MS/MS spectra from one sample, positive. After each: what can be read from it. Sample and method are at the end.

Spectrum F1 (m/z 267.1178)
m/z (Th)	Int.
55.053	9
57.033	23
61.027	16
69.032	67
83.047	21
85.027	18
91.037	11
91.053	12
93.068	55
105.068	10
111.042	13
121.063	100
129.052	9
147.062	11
Fragments with one fitting formula: 91.037 C3H7O3+, 61.027 C2H5O2+, 57.033 C3H5O+, 55.053 C4H7+. No confident formula. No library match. Elutes at 6.2 min.

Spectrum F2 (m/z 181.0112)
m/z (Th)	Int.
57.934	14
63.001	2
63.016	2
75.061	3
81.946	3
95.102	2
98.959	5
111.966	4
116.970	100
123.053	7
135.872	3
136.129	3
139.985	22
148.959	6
Likely inorganic or metal-containing ion. Elutes at 6.8 min.

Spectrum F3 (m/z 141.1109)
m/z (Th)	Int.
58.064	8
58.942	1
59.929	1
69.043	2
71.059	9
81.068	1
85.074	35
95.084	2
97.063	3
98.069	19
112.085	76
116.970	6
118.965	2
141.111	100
Fragments with one fitting formula: 71.059 C3H7N2+, 58.064 C3H8N+. No confident formula. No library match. Elutes at 6.2 min.

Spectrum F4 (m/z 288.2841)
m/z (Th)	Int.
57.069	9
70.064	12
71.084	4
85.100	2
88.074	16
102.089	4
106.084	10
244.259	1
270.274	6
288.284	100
Fragments with one fitting formula: 71.084 C5H11+, 70.064 C4H8N+, 57.069 C4H9+. No confident formula. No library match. Elutes at 6.1 min.

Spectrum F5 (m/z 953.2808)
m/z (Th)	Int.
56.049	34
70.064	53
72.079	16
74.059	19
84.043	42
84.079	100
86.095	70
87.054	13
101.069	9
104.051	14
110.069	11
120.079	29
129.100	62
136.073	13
Fragments with one fitting formula: 84.079 C5H10N+, 74.059 C3H8NO+, 72.079 C4H10N+, 70.064 C4H8N+, 56.049 C3H6N+. No confident formula. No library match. Elutes at 6.7 min.

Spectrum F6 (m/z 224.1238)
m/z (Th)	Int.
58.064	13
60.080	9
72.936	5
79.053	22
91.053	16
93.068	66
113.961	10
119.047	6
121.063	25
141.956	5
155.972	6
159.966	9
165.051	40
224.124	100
Fragments with one fitting formula: 60.080 C3H10N+, 58.064 C3H8N+. No confident formula. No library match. Elutes at 6.1 min.

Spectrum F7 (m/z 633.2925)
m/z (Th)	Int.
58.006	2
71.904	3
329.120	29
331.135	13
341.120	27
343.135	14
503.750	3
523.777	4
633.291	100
Ranked ion formulas (unconfirmed): C33H45O12+ (72% of fragment height). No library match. Elutes at 6.0 min.

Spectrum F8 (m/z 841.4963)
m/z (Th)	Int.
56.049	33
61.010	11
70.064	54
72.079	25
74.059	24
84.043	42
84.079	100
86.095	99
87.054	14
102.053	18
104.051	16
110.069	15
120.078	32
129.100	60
Fragments with one fitting formula: 74.059 C3H8NO+, 72.079 C4H10N+, 70.064 C4H8N+, 56.049 C3H6N+. No confident formula. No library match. Elutes at 6.2 min.

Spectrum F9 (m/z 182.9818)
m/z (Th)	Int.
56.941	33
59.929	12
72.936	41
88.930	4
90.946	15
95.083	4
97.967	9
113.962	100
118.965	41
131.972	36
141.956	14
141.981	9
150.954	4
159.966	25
Likely inorganic or metal-containing ion. Elutes at 6.2 min.

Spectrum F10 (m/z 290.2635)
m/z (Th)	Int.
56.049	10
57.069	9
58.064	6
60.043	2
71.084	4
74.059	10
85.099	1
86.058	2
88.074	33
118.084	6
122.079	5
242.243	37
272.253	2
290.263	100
Fragments with one fitting formula: 74.059 C3H8NO+, 71.084 C5H11+, 58.064 C3H8N+, 57.069 C4H9+, 56.049 C3H6N+. No confident formula. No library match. Elutes at 5.9 min.

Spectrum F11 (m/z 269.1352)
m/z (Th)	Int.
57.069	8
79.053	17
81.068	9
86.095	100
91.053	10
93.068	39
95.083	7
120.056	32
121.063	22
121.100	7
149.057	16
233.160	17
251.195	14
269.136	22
Fragments with one fitting formula: 86.095 C5H12N+, 57.069 C4H9+. No confident formula. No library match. Elutes at 6.8 min.

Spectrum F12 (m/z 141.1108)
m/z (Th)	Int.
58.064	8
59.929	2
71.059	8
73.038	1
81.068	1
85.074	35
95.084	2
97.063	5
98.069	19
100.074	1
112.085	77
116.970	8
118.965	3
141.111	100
Fragments with one fitting formula: 71.059 C3H7N2+, 58.064 C3H8N+. No confident formula. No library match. Elutes at 5.9 min.

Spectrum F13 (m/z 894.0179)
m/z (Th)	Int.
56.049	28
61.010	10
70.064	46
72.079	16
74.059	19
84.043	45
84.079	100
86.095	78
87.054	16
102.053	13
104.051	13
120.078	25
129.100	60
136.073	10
Fragments with one fitting formula: 74.059 C3H8NO+, 72.079 C4H10N+, 70.064 C4H8N+, 56.049 C3H6N+. No confident formula. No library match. Elutes at 6.2 min.

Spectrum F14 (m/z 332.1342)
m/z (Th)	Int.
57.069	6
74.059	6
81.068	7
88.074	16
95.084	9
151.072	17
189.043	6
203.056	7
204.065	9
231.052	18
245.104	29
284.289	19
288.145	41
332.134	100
Fragments with one fitting formula: 74.059 C3H8NO+, 57.069 C4H9+. No confident formula. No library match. Elutes at 6.6 min.

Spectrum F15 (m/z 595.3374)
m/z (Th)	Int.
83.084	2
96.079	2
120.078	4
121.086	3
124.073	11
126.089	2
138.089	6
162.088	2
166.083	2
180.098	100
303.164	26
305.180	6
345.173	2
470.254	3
Best ion formula, uncertain: C33H45N4O6+. What was isolated is the M+2 isotope of that ion. Elutes at 6.0 min.

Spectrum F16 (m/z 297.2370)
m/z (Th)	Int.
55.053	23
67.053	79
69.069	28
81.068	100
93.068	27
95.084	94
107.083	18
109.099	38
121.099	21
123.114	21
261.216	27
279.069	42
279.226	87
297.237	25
Fragments with one fitting formula: 69.069 C5H9+, 55.053 C4H7+. No confident formula. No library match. Elutes at 6.3 min.

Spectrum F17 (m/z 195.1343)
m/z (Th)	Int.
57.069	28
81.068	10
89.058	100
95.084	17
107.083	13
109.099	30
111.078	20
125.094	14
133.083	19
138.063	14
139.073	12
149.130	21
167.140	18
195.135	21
Fragments with one fitting formula: 57.069 C4H9+. No confident formula. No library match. Elutes at 6.0 min.

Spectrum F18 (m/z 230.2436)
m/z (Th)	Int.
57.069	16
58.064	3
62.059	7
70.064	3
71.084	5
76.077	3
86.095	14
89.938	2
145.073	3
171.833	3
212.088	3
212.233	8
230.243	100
No confident formula. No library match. Elutes at 6.0 min.

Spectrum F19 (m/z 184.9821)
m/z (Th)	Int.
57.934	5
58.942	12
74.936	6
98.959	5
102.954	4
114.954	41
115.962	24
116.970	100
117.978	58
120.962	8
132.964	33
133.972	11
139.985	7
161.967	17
Likely inorganic or metal-containing ion. Elutes at 6.4 min.

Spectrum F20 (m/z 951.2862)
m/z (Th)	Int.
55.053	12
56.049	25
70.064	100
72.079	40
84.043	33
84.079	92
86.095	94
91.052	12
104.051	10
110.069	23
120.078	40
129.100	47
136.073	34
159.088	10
Fragments with one fitting formula: 72.079 C4H10N+, 70.064 C4H8N+, 56.049 C3H6N+, 55.053 C4H7+. No confident formula. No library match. Elutes at 6.1 min.

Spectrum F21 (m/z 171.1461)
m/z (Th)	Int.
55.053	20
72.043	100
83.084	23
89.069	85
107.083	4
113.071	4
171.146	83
Fragments with one fitting formula: 72.043 C3H6NO+. No confident formula. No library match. Elutes at 6.3 min.

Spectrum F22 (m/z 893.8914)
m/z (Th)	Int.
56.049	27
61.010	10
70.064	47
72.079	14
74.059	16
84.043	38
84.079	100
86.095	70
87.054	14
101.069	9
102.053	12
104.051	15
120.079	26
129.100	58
Fragments with one fitting formula: 87.054 C3H7N2O+, 84.079 C5H10N+, 74.059 C3H8NO+, 72.079 C4H10N+, 70.064 C4H8N+, 56.049 C3H6N+. No confident formula. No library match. Elutes at 6.4 min.

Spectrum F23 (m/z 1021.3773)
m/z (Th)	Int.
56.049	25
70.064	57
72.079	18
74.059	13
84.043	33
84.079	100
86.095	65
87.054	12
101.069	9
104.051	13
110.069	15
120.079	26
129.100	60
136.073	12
Fragments with one fitting formula: 74.059 C3H8NO+, 72.079 C4H10N+, 70.064 C4H8N+, 56.049 C3H6N+. No confident formula. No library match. Elutes at 6.1 min.

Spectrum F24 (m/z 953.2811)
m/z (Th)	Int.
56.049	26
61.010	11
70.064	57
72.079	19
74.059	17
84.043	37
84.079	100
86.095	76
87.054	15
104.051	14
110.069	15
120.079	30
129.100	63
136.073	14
Fragments with one fitting formula: 84.079 C5H10N+, 74.059 C3H8NO+, 72.079 C4H10N+, 70.064 C4H8N+, 56.049 C3H6N+. No confident formula. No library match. Elutes at 5.9 min.

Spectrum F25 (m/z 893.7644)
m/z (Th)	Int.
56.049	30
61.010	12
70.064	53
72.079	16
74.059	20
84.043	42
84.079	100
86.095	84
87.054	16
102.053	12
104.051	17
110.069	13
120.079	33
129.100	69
Fragments with one fitting formula: 84.079 C5H10N+, 74.059 C3H8NO+, 72.079 C4H10N+, 70.064 C4H8N+, 56.049 C3H6N+. No confident formula. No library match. Elutes at 6.5 min.

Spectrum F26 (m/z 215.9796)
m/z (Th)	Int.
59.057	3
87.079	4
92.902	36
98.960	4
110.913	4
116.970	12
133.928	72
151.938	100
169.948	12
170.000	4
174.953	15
Likely inorganic or metal-containing ion. Elutes at 6.7 min.

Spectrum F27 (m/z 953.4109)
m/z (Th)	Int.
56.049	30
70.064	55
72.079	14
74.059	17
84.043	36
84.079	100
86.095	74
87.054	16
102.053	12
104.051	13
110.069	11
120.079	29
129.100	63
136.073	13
Fragments with one fitting formula: 87.054 C3H7N2O+, 84.079 C5H10N+, 74.059 C3H8NO+, 72.079 C4H10N+, 70.064 C4H8N+, 56.049 C3H6N+. No confident formula. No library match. Elutes at 6.6 min.

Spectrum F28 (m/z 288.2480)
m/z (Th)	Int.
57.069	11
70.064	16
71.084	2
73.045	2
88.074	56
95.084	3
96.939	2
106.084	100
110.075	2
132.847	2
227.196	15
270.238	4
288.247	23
Fragments with one fitting formula: 70.064 C4H8N+, 57.069 C4H9+. No confident formula. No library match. Elutes at 6.8 min.

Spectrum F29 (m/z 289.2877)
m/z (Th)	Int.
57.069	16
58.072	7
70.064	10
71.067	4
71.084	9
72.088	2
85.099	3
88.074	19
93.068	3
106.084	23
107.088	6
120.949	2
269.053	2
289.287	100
Fragments with one fitting formula: 71.084 C5H11+, 70.064 C4H8N+, 57.069 C4H9+. No confident formula. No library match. Elutes at 5.9 min.

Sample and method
Sample origin: Mus musculus
Acquired on: Q Exactive
Strain: C57BL/6J
Material: feces
Method: Q Exactive
Title: Hyperglycemic Gut Antibiotic Resilience
